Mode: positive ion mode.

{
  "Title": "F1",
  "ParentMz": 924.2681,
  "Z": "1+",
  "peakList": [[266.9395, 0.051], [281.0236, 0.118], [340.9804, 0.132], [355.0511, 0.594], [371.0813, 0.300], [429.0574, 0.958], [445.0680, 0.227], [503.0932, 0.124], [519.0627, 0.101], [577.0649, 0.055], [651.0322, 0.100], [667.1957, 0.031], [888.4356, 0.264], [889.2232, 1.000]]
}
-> Reads as siloxane background ion. A better scan would help confirm this. Estimated probability 0.93. tR 17.5 min.

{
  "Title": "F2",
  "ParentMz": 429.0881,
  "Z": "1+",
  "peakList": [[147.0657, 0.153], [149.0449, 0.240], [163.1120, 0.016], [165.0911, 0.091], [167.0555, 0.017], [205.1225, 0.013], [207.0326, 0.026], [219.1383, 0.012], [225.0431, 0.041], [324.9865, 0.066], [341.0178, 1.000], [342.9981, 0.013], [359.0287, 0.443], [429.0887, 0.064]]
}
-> Reads as siloxane background ion. Estimated probability 0.95. tR 17.6 min.

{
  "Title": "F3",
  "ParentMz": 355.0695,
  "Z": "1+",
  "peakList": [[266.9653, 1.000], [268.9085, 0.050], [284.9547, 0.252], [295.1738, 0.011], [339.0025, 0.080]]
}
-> Reads as siloxane background ion. A better scan would help confirm this. Estimated probability 0.93. tR 17.6 min.

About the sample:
Acquired on: LTQ Velos ETD
Run details: method: lipidomics LC-MS/MS positive mode; run type: pooled QC
Project: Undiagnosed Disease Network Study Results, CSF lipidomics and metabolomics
